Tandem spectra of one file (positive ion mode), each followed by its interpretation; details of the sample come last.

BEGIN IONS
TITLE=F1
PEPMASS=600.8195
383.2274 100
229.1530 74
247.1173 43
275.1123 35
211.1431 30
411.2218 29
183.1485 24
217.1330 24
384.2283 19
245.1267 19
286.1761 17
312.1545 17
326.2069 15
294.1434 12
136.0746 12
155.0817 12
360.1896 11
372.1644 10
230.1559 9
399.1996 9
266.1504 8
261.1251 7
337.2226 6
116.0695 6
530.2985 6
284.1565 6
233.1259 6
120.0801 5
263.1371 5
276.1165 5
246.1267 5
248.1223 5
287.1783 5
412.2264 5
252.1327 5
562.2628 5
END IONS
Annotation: Low-mass fragments fit 120.0801 C8H10N+, 116.0695 C5H10NO2+. No formula scored well. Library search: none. Elutes at 6.1 min.

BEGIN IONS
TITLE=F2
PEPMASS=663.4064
183.1475 100 C10H19N2O+
622.0308 57
320.1621 55 C21H22NO2+
211.1444 34
261.1225 31 C14H17N2O3+
233.1294 30
342.2394 25
296.2313 22 C16H30N3O2+
229.1542 18 C11H21N2O3+
504.3184 15
321.1665 14
155.0809 13 C7H11N2O2+
287.1761 13
259.1811 12
391.2310 12
419.2255 12
234.1324 10
184.1529 9
324.2267 9 C17H30N3O3+
294.1788 9 C15H24N3O3+
181.0943 8
245.1275 8 C14H17N2O2+
169.1306 8
230.1135 8
120.0813 8
244.1285 8 C10H18N3O4+
247.1122 8
177.1097 7
223.1075 7 C11H15N2O3+
213.0843 7
540.0062 7
212.1002 7
376.1859 7 C19H26N3O5+
133.0844 7
301.1080 7
505.3217 6
END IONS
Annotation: C33H55N6O8+; most likely C33H54N6O8 as [M+H]+. No structure assigned. A better scan would help confirm this. (p = 0.90). Elutes at 6.1 min.

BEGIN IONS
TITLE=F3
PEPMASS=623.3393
229.1540 100 C11H21N2O3+
540.0062 43
212.1018 33 C9H14N3O3+
281.1489 26
309.1438 19
477.9873 16
558.0162 13
230.1570 12
475.9916 9
393.9699 9
167.0806 8 C8H11N2O2+
455.9862 7
310.1461 6
413.9752 6
395.1922 6
183.1481 6 C10H19N2O+
350.1696 6 C17H24N3O5+
541.0074 6
415.9706 6
331.9517 5
282.1521 4
606.3134 4 C29H44N5O9+ loss of NH3
351.9588 4
440.2476 4
213.1054 3
195.0770 3
244.1281 3
289.9426 3
527.1901 3
264.1359 3
447.2217 3
423.2189 3
184.1068 3
156.0994 3
457.9828 2
269.9372 2
END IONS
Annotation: Ion formula probably C29H47N6O9+. (p = 0.65). Elutes at 5.9 min.

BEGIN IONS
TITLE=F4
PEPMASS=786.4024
344.1804 100
227.1015 44 C10H15N2O4+
296.1608 18
199.1077 17 C9H15N2O3+
217.1320 17 C13H17N2O+
245.1209 14 C7H15N7O3+•
229.1181 13
345.1823 13
229.1534 12 C11H21N2O3+
588.3026 10
244.1277 10 C10H18N3O4+
247.1285 9
215.1361 7
326.1764 7 C9H24N7O6+
440.2090 6
355.1244 5 C14H19N4O7+
589.3046 5 C26H45N4O11+ loss of C12H11N3
230.1138 5
211.1429 5 C11H19N2O2+
468.2053 4
443.2296 4
297.1544 4
415.2302 4
228.1011 4
491.2477 4
213.1239 4
200.1050 4
246.1289 3
471.2199 3
181.0948 3
218.1336 3
583.3110 3
360.1871 3
337.2283 3
231.1139 3
212.1008 3
END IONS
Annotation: C38H56N7O11+; most likely C38H55N7O11 as [M+H]+. No structure assigned. (p = 0.80). Elutes at 6.0 min.

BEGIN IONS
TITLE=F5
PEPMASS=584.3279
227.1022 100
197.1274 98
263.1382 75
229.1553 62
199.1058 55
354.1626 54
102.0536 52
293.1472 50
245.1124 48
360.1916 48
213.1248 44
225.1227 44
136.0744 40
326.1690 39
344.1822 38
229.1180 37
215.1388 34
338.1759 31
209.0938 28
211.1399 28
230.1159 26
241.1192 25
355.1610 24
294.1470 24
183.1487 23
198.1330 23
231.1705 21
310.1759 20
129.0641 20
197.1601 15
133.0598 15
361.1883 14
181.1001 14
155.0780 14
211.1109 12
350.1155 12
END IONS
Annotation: Low-mass fragments fit 102.0536 C4H8NO2+. No formula scored well. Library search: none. Elutes at 6.0 min.

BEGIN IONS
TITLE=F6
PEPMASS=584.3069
229.1539 100 C11H21N2O3+
120.0801 24 C8H10N+
230.1559 15
183.1483 11 C10H19N2O+
376.2204 10 C20H30N3O4+
181.0950 10
263.1370 9 C14H19N2O3+
209.0907 8 C10H13N2O3+
360.1898 7 C19H26N3O4+
217.1322 5 C13H17N2O+
245.1276 5 C14H17N2O2+
197.1624 3
121.0824 2
377.2251 2
155.0830 2
215.1382 2
453.2095 2
191.0804 2
184.1507 2
183.0790 2
221.1288 2
264.1423 1
230.1158 1
195.1136 1
330.2133 1
356.1628 1
328.1653 1
210.0902 1
425.2188 1
165.0625 1
218.1347 1
249.1181 1
582.2803 1
361.1939 1
419.0981 1
300.1037 1
END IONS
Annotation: C30H42N5O7+; most likely C30H41N5O7 as [M+H]+. No structure assigned. Likely class: Polypeptides. (p = 0.90). Elutes at 5.9 min.

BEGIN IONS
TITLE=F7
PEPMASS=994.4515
376.1843 100
619.2723 68
261.1223 60 C14H17N2O3+
233.1275 36 C13H17N2O2+
591.2775 24
994.4529 24 precursor
506.1884 23
620.2764 20
377.1870 19
359.1175 17
879.3928 15
489.2673 15
880.3908 14
279.1327 12
602.2498 11
592.2757 11
489.1600 9
262.1244 9
478.1958 9
244.1274 9 C10H18N3O4+
116.0702 9 C5H10NO2+
488.1791 8
601.2615 8
716.3313 8
507.1866 8
391.1582 7
234.1318 7
244.0916 7
229.1516 7
460.1810 7
427.1809 7
472.1971 6
574.2484 6
245.1092 6
230.1166 6 C14H16NO2+
509.2413 6
END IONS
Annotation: Ion formula probably C47H64N9O15+. (p = 0.61). Elutes at 6.2 min.

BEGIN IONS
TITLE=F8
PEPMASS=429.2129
188.0703 100 C11H10NO2+
146.0607 17
159.0927 13
229.1558 12 C14H19N3+•
197.1268 10 C10H17N2O2+
189.0682 10 C15H9+
205.0941 8
187.0879 7
120.0810 7 C8H10N+
169.1359 6
144.0795 6 C10H10N+
170.0579 5
225.1082 5
270.1265 4 C20H16N+ loss of C2H13N3O5
174.0566 4
130.0658 4
183.1127 4
181.1333 4
133.1066 3
198.1319 3
196.1177 3
183.1482 3
166.0515 3
297.1073 3
153.0666 3
181.0926 3
211.1342 3
139.1147 3
208.0999 3
315.1442 3
217.1052 3
136.0807 3
158.0866 3
169.0750 3
143.0674 2
382.1288 2
END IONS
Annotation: C22H29N4O5+; most likely C22H28N4O5 as [M+H]+. No structure assigned. (p = 0.81). Elutes at 6.0 min.

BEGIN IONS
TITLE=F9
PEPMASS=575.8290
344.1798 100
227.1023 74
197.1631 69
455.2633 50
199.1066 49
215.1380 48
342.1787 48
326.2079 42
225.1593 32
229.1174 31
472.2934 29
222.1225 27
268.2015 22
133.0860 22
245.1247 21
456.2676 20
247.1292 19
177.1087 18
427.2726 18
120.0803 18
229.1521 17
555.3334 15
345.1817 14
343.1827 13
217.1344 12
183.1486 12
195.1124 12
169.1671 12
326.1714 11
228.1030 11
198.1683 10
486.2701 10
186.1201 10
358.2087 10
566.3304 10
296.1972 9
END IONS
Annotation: Low-mass fragments fit 133.0860 C6H13O3+, 120.0803 C8H10N+. Often a marker: 133.0860 (polyethylene glycol unit), 120.0803 (phenylalanine immonium); isomers are possible. No formula scored well. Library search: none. Elutes at 6.1 min.

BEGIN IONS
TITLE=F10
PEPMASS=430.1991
229.1544 100 C11H21N2O3+
174.0577 72 C7H12NO2S+
202.0512 17
230.1602 15
271.1072 11
382.1996 8
183.1517 8
175.0551 8
299.1034 7 C13H19N2O4S+ loss of C6H13NO2
223.1054 7 C11H15N2O3+
147.0757 5 C5H11N2O3+
198.1311 5 C11H20NS+
197.1247 5
157.0540 5
189.0783 4
211.1387 4
213.0627 4
144.0815 4
199.0682 4
159.0907 4
201.0944 4
203.0632 4
300.1127 4
112.1120 4
428.2275 4
137.0687 4
165.0986 4
279.1620 4
147.0951 3
170.0563 3
181.1006 3
235.0998 3
328.1635 3
142.0292 3
142.0894 3
309.1431 3
END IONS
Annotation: C19H32N3O6S+; most likely C19H31N3O6S as [M+H]+. No structure assigned. Likely class: Carboxylic acids and derivatives. (p = 0.70). Elutes at 6.3 min.

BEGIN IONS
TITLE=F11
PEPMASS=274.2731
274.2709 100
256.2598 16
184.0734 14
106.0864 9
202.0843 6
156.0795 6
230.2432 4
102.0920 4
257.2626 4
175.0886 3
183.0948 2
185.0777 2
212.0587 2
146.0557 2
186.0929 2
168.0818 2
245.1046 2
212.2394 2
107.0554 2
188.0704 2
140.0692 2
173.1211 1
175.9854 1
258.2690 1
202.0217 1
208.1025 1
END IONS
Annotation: Low-mass fragments fit 106.0864 C4H12NO2+. No formula scored well. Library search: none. Elutes at 6.2 min.

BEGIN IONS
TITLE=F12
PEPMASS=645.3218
645.3219 100 precursor
532.2358 36
229.1549 17
533.2334 13
417.1704 12
462.2248 10
389.1832 8 C22H26N2NaO3+
349.1490 8
120.0803 6 C8H10N+
245.1276 6
244.1295 6
215.1386 5
435.1905 5
348.1478 5
155.0781 5 C5H12N2NaO2+
463.2302 4
211.1443 4
147.0763 4 C5H11N2O3+
183.1501 4
136.0782 4
320.1529 3 C9H23N5NaO6+
171.0813 3
212.1040 3 C12H15NNaO+
217.1324 3 C13H17N2O+
266.1447 3
534.2428 3
169.1322 3 C9H17N2O+
357.1743 3
350.1569 3
235.0675 3
454.2286 3
159.0873 3 C5H11N4O2+
251.1323 3 C8H19N4O5+
209.0903 3 C10H13N2O3+
601.2795 3 C28H42N4NaO9+ loss of CH4N2
230.1101 2 C7H17N3NaO4+
END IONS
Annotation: C29H46N6NaO9+; most likely C29H46N6O9 as [M+Na]+. No structure assigned. (p = 0.84). Elutes at 6.0 min.

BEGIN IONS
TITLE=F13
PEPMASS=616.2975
229.1534 100 C11H21N2O3+
120.0796 17 C8H10N+
230.1567 13
183.1487 5 C10H19N2O+
376.2212 4
241.0813 3
213.0858 2
217.1335 2
245.1271 2
121.0836 2
195.0759 1
280.0488 1
211.1411 1
227.1760 1
377.2253 1
231.1590 1
485.2026 1
END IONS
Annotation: C30H42N5O9+; most likely C30H41N5O9 as [M+H]+. No structure assigned. (p = 0.82). Elutes at 5.9 min.
Possible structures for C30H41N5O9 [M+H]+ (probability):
- 0.07 CCC(C)C(NC(=O)C1CCCN1C(=O)C(Cc1ccccc1)NC(=O)C(CCC(=O)O)NC(=O)C1CCC(=O)N1)C(=O)O (in silico)
- 0.04 CC(C)CC(NC(=O)C1CCCN1C(=O)C(Cc1ccccc1)NC(=O)C(CCC(=O)O)NC(=O)C1CCC(=O)N1)C(=O)O (in silico)
- 0.89 something else

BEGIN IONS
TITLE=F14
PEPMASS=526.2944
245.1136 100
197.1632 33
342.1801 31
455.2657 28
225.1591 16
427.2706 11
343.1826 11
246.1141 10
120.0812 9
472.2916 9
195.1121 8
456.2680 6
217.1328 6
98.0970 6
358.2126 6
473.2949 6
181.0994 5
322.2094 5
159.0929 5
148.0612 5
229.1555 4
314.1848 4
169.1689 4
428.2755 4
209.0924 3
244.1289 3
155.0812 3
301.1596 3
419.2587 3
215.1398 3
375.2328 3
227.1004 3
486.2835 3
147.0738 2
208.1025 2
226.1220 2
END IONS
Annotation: Low-mass fragments fit 120.0812 C8H10N+, 98.0970 C6H12N+. No formula scored well. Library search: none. Elutes at 6.1 min.

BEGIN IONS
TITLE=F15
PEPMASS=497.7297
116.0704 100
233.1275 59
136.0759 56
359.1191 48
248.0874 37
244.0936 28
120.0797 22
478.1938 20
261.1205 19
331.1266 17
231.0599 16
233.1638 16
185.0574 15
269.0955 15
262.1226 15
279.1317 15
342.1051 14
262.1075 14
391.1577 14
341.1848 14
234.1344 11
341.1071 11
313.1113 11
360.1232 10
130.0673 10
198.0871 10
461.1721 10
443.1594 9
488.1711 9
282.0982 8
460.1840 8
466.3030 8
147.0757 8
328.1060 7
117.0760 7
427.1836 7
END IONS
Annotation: Low-mass fragments fit 147.0757 C5H11N2O3+, 136.0759 C8H10NO+, 120.0797 C8H10N+, 116.0704 C5H10NO2+. Often a marker: 136.0759 (tyrosine immonium), 120.0797 (phenylalanine immonium); isomers are possible. No formula scored well. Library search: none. Elutes at 6.2 min.

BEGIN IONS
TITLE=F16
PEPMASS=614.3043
197.1268 100 C10H17N2O2+
243.1344 70 C14H17N3O+•
225.1235 43 C11H17N2O3+
259.0898 41
241.0813 39 C10H13N2O5+
354.1643 39 C16H24N3O6+
229.1524 37
261.1341 36 C13H17N4O2+
211.1468 21 C16H19+
102.0539 21 C4H8NO2+
132.1014 20 C6H14NO2+
183.1468 20
289.1268 18
120.0803 17 C8H10N+
136.0741 12
244.1338 12
198.1312 10
231.0963 10 C9H15N2O5+
383.2254 9
326.1713 8
405.2119 8
226.1241 7
326.2061 7 C16H28N3O4+
213.0846 7
286.1724 7 C8H24N5O6+
215.1388 7 C10H19N2O3+
167.0824 7
483.2131 7 C26H31N2O7+ loss of CH13N3O4
195.0755 7 C9H11N2O3+
116.0702 6 C5H10NO2+
230.1564 6
263.1366 6
242.0841 6
372.1763 6
355.1639 6
230.1114 6 C9H16N3O4+
END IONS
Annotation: Ion formula probably C27H44N5O11+. A better scan would help confirm this. (p = 0.57). Elutes at 6.1 min.

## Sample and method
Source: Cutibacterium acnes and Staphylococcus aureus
MS platform: maXis
Method: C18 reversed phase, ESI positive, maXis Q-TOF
Medium: BHI liquid medium
Setting: anaerobic culture
Material: culture supernatant XAD16 extract
Strain: KPA171202 and JE2
Treatment: coculture
Study: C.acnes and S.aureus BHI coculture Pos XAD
